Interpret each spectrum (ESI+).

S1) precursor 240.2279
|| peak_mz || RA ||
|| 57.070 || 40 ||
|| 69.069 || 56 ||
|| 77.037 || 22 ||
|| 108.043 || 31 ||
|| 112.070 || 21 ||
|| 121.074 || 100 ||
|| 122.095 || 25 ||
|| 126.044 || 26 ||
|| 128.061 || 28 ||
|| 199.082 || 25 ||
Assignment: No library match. No confident formula. Eluted at 1.8 min.

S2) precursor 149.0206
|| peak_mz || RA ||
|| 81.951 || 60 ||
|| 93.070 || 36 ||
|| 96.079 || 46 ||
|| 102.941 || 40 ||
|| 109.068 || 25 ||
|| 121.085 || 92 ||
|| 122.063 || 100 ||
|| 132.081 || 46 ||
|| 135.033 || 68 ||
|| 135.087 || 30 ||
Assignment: Best ion formula, uncertain: C6H6NaO3+. This ion alone may not settle the call. Eluted at 2.1 min.

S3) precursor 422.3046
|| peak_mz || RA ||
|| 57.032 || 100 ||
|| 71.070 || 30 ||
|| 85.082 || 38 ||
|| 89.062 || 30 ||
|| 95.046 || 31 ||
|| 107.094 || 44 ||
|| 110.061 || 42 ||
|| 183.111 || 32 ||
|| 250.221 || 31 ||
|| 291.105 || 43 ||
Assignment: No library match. No confident formula. Low-mass fragments fit 110.061 C6H8NO+, 57.032 C3H5O+. Eluted at 2.2 min.

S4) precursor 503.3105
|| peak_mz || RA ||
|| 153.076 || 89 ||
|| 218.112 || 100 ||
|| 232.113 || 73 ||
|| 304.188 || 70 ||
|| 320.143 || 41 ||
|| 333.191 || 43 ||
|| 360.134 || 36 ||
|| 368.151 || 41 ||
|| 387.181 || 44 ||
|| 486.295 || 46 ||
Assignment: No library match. No confident formula. Eluted at 1.9 min.

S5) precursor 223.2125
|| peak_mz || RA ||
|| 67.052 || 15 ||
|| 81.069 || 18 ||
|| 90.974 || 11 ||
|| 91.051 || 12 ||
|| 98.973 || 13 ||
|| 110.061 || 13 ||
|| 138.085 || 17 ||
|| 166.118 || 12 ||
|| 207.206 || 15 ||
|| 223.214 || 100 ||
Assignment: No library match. No confident formula. Eluted at 1.9 min.

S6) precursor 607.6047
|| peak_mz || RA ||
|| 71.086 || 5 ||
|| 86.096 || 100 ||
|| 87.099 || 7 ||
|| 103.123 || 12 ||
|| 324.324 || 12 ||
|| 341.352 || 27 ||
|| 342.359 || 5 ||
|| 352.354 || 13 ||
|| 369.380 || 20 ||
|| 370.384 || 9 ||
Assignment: Likely formula C39H78N2O2 ([M+H]+, ion C39H79N2O2+). Likely class: Fatty Acyls. This scan alone may not settle the call. Confidence 0.83. Eluted at 3.6 min.
Structure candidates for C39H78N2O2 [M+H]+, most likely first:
- CCCCCCCCCCCCCCCCCC(=O)NCCCCCNC(=O)CCCCCCCCCCCCCCC (in silico) 0.15
- other 0.85
Peak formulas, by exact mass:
- 71.086 = C5H11+
- 86.096 = C5H12N+
- 103.123 = C5H15N2+
- 324.324 = C21H42NO+
- 341.352 = C21H45N2O+
- 352.354 = C23H46NO+
- 369.380 = C23H49N2O+

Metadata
Source: Antarctic bacteria
MS platform: Agilent QTOF
Study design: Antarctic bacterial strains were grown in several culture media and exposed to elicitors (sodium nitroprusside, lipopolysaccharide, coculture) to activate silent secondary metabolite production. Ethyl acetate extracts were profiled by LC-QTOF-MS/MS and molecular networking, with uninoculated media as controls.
Sample: treatment: sodium nitroprusside (SNP); medium: YES
Dataset: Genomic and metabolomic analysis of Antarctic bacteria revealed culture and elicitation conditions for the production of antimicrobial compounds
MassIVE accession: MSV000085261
